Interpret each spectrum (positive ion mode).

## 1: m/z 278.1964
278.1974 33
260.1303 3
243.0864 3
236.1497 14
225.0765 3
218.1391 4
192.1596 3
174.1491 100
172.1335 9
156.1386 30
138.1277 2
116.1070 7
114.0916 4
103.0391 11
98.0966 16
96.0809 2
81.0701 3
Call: Ion C13H28NO5+, likely [M+H]+ of C13H27NO5; structure open. RT 67 s.
Fragment ions: 278.1974: C13H28NO5+ precursor | 236.1497: C10H22NO5+ (loss of C3H6) | 174.1491: C9H20NO2+ | 172.1335: C9H18NO2+ | 156.1386: C9H18NO+ | 116.1070: C6H14NO+ | 114.0916: C6H12NO+ | 103.0391: C4H7O3+ | 98.0966: C6H12N+

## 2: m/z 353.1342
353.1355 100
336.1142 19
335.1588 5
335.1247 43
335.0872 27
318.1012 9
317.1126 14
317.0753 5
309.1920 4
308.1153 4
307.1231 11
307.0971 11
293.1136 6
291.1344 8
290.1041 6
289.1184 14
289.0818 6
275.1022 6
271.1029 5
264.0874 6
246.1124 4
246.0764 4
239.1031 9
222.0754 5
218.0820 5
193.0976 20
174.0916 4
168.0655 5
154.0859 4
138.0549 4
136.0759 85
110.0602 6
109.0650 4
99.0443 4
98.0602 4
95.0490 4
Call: Best ion formula, uncertain: C16H21N2O7+. RT 65 s.
Fragment ions: 353.1355: C16H21N2O7+ precursor | 335.1247: C16H19N2O6+ (loss of H2O) | 317.1126: C16H17N2O5+ (loss of 2 H2O) | 293.1136: C14H17N2O5+ (loss of C2H4O2) | 291.1344: C15H19N2O4+ (loss of CH2O3) | 289.1184: C15H17N2O4+ (loss of CH2O2 + H2O) | 289.0818: C14H13N2O5+ (loss of C2H8O2) | 275.1022: C14H15N2O4+ (loss of C2H6O3) | 264.0874: C13H14NO5+ (loss of C3H7NO2) | 246.1124: C14H16NO3+ | 246.0764: C13H12NO4+ | 239.1031: C11H15N2O4+ | 222.0754: C11H12NO4+ | 218.0820: C12H12NO3+ | 193.0976: C10H13N2O2+ | 174.0916: C11H12NO+ | 168.0655: C8H10NO3+ | 154.0859: C8H12NO2+ | 138.0549: C7H8NO2+ | 136.0759: C8H10NO+ | 110.0602: C6H8NO+ | 109.0650: C7H9O+ | 99.0443: C5H7O2+ | 98.0602: C5H8NO+ | 95.0490: C6H7O+

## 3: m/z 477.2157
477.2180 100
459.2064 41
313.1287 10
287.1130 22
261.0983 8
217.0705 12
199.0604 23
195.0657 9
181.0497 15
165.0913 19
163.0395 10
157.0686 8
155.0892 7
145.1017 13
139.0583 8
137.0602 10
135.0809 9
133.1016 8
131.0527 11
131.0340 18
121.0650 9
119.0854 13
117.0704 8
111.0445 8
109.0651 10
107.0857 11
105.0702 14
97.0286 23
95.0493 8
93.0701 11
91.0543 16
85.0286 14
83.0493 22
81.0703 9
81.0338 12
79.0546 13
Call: Neutral losses: H2O to 459.2064. Fragments with one fitting formula: 165.0913 C10H13O2+, 145.1017 C11H13+, 137.0602 C8H9O2+, 131.0340 C5H7O4+, 121.0650 C8H9O+, 119.0854 C9H11+, 117.0704 C9H9+, 111.0445 C6H7O2+, 109.0651 C7H9O+, 107.0857 C8H11+, 105.0702 C8H9+, 97.0286 C5H5O2+, 95.0493 C6H7O+, 93.0701 C7H9+, 91.0543 C7H7+, 85.0286 C4H5O2+, 83.0493 C5H7O+, 81.0703 C6H9+, 81.0338 C5H5O+, 79.0546 C6H7+. Often a marker: 91.0543 (benzyl or tropylium); isomers are possible. Formula: undetermined. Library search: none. RT 58 s.

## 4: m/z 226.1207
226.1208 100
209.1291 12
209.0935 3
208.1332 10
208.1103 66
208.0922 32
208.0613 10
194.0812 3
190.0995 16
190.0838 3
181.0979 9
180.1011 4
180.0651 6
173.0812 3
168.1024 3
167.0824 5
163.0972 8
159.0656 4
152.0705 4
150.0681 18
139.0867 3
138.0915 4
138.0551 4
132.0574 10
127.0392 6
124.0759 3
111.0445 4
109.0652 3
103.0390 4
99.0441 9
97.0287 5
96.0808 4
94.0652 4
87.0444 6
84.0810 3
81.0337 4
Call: Neutral losses: H2O to 208.1103, 2 H2O to 190.0995. Fragments with one fitting formula: 159.0656 C7H11O4+, 138.0915 C8H12NO+, 138.0551 C7H8NO2+, 127.0392 C6H7O3+, 124.0759 C7H10NO+, 111.0445 C6H7O2+, 97.0287 C5H5O2+, 96.0808 C6H10N+, 94.0652 C6H8N+, 87.0444 C4H7O2+, 81.0337 C5H5O+. Formula: undetermined. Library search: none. RT 55 s.

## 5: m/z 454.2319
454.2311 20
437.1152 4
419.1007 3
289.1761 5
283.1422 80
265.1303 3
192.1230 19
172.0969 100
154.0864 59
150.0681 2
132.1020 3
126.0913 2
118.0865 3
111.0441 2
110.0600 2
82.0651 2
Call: Fragments with one fitting formula: 172.0969 C8H14NO3+, 154.0864 C8H12NO2+. Formula: undetermined. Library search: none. RT 55 s.

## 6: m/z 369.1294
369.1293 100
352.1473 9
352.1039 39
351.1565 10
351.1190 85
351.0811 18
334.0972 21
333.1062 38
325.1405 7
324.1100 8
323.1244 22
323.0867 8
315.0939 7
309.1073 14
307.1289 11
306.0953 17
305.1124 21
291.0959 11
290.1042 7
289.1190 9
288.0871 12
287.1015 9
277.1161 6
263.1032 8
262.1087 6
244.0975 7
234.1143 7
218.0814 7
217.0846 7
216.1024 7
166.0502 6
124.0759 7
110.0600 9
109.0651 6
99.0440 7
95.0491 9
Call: Ion C16H21N2O8+, likely [M+H]+ of C16H20N2O8; structure open. This scan alone may not settle the call. RT 69 s.
Fragment ions: 369.1293: C16H21N2O8+ precursor | 352.1039: C16H18NO8+ (loss of NH3) | 351.1190: C16H19N2O7+ (loss of H2O) | 325.1405: C15H21N2O6+ (loss of CO2) | 323.1244: C15H19N2O6+ (loss of CH2O2) | 323.0867: C14H15N2O7+ (loss of C2H6O) | 307.1289: C15H19N2O5+ (loss of CH2O3) | 291.0959: C11H17NO8+• | 289.1190: C15H17N2O4+ (loss of CH4O4) | 288.0871: C15H14NO5+ (loss of CH7NO3) | 263.1032: C13H15N2O4+ | 244.0975: C14H14NO3+ | 218.0814: C12H12NO3+ | 216.1024: C13H14NO2+ | 166.0502: C8H8NO3+ | 124.0759: C7H10NO+ | 110.0600: C6H8NO+ | 109.0651: C7H9O+ | 99.0440: C5H7O2+ | 95.0491: C6H7O+

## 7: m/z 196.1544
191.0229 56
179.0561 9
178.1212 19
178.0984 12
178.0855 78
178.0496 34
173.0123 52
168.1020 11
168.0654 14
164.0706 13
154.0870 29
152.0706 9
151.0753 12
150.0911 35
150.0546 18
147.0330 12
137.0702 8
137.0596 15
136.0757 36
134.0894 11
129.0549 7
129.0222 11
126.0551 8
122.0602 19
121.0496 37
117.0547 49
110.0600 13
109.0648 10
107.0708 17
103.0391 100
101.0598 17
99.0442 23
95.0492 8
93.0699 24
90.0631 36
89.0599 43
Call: Best ion formula, uncertain: C8H22NO4+. This scan alone may not settle the call. RT 65 s.

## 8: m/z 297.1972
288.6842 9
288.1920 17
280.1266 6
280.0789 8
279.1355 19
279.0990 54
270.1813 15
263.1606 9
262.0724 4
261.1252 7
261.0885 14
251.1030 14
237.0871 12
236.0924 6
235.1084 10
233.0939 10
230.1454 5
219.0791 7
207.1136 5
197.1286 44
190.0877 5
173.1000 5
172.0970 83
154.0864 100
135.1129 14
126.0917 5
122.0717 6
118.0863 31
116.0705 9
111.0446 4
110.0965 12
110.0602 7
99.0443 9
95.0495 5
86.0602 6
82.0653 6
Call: Fragments with one fitting formula: 135.1129 C5H15N2O2+, 126.0917 C7H12NO+, 118.0863 C5H12NO2+, 110.0965 C7H12N+, 110.0602 C6H8NO+, 86.0602 C4H8NO+, 82.0653 C5H8N+. Formula: undetermined. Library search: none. RT 61 s.

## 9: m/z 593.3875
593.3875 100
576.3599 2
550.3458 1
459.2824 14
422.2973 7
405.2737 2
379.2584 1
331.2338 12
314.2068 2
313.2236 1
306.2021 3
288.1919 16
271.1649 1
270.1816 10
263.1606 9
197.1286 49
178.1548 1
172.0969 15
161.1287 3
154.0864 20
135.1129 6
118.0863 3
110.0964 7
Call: Fragments with one fitting formula: 172.0969 C8H14NO3+, 161.1287 C7H17N2O2+, 154.0864 C8H12NO2+, 135.1129 C5H15N2O2+, 118.0863 C5H12NO2+, 110.0964 C7H12N+. Formula candidates: C26H53N6O9+ (score 0.13, explains 95%). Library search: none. RT 56 s.

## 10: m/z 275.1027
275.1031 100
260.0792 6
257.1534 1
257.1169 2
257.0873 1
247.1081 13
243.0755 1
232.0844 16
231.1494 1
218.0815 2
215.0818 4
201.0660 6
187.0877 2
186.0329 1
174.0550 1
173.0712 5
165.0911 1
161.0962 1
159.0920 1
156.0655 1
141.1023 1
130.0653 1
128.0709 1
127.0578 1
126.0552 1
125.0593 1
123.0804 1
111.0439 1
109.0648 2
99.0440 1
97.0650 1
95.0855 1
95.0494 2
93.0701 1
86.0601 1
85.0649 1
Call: Ion C14H15N2O4+, likely [M+H]+ of C14H14N2O4; structure open. RT 60 s.
Fragment ions: 275.1031: C14H15N2O4+ precursor | 260.0792: C13H12N2O4+• | 247.1081: C13H15N2O3+ (loss of CO) | 232.0844: C12H12N2O3+• | 218.0815: C12H12NO3+ (loss of C2H3NO) | 215.0818: C12H11N2O2+ (loss of C2H4O2) | 201.0660: C11H9N2O2+ (loss of C3H6O2) | 187.0877: C11H11N2O+ (loss of C3H4O3) | 174.0550: C10H8NO2+ | 173.0712: C10H9N2O+ | 165.0911: C10H13O2+ | 161.0962: C11H13O+ | 159.0920: C10H11N2+ | 156.0655: C7H10NO3+ | 130.0653: C9H8N+ | 128.0709: C6H10NO2+ | 126.0552: C6H8NO2+ | 125.0593: C7H9O2+ | 111.0439: C6H7O2+ | 109.0648: C7H9O+ | 99.0440: C5H7O2+ | 97.0650: C6H9O+ | 95.0855: C7H11+ | 95.0494: C6H7O+ | 93.0701: C7H9+ | 86.0601: C4H8NO+ | 85.0649: C5H9O+

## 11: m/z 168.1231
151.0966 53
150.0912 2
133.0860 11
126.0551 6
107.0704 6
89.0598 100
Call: Likely Triethylene glycol, OCCOCCOCCO (C6H14O4, [M+NH4]+). RT 62 s.
Possible structures for C6H14O4 [M+NH4]+ (probability): 0.81 Triethylene glycol, OCCOCCOCCO | 0.19 something else
Fragment ions: 151.0966: C6H15O4+ (loss of NH3) | 107.0704: C4H11O3+ (loss of C2H7NO) | 89.0598: C4H9O2+ (loss of C2H9NO2)

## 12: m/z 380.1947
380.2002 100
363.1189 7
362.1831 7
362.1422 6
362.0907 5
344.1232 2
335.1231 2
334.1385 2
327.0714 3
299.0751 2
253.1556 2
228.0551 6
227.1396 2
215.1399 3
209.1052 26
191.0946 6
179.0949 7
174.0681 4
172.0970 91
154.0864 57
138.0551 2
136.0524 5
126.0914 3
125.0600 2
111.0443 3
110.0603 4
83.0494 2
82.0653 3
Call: Fragments with one fitting formula: 172.0970 C8H14NO3+, 154.0864 C8H12NO2+. Formula: undetermined. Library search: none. RT 62 s.

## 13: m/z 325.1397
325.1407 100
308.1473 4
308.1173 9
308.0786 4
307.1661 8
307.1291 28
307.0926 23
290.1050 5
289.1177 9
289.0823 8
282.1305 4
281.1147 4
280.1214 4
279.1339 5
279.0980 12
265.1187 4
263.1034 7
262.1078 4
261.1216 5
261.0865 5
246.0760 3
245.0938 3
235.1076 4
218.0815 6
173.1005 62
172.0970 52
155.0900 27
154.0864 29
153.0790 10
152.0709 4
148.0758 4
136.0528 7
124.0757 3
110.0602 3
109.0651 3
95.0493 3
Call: Ion C15H21N2O6+, likely [M+H]+ of C15H20N2O6; structure open. This scan alone may not settle the call. RT 67 s.
Fragment ions: 325.1407: C15H21N2O6+ precursor | 307.1291: C15H19N2O5+ (loss of H2O) | 289.1177: C15H17N2O4+ (loss of 2 H2O) | 279.1339: C14H19N2O4+ (loss of CH2O2) | 279.0980: C13H15N2O5+ (loss of C2H6O) | 265.1187: C13H17N2O4+ (loss of C2H4O2) | 263.1034: C13H15N2O4+ (loss of C2H6O2) | 262.1078: C14H16NO4+ (loss of CH5NO2) | 261.0865: C13H13N2O4+ (loss of C2H8O2) | 246.0760: C13H12NO4+ (loss of C2H9NO2) | 235.1076: C12H15N2O3+ (loss of C3H6O3) | 218.0815: C12H12NO3+ | 172.0970: C8H14NO3+ | 154.0864: C8H12NO2+ | 153.0790: C8H11NO2+• | 152.0709: C8H10NO2+ | 148.0758: C9H10NO+ | 136.0528: C8H8O2+• | 124.0757: C7H10NO+ | 110.0602: C6H8NO+ | 109.0651: C7H9O+ | 95.0493: C6H7O+

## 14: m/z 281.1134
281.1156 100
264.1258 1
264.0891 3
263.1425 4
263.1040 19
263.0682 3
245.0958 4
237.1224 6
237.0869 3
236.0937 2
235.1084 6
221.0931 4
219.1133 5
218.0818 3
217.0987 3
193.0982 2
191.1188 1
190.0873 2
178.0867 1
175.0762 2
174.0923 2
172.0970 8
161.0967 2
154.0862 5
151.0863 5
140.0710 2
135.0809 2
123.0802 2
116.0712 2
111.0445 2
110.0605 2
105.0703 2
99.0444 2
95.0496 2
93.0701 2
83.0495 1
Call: Neutral losses: H2O to 263.1040, CH2O2 to 235.1084, C2H4O2 to 221.0931. Fragments with one fitting formula: 172.0970 C8H14NO3+, 154.0862 C8H12NO2+, 151.0863 C8H11N2O+, 140.0710 C7H10NO2+, 116.0712 C5H10NO2+, 111.0445 C6H7O2+, 110.0605 C6H8NO+, 105.0703 C8H9+, 99.0444 C5H7O2+, 95.0496 C6H7O+, 93.0701 C7H9+, 83.0495 C5H7O+. Formula: undetermined. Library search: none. RT 59 s.

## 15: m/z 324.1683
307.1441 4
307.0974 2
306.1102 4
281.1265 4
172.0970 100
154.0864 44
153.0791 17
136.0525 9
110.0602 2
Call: Fragments with one fitting formula: 172.0970 C8H14NO3+, 154.0864 C8H12NO2+. Formula candidates: C13H27ClN3O4+ (score 0.28, explains 67%). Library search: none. RT 60 s.

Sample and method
Source given for the study: environmental samples
Instrument: Q Exactive
Study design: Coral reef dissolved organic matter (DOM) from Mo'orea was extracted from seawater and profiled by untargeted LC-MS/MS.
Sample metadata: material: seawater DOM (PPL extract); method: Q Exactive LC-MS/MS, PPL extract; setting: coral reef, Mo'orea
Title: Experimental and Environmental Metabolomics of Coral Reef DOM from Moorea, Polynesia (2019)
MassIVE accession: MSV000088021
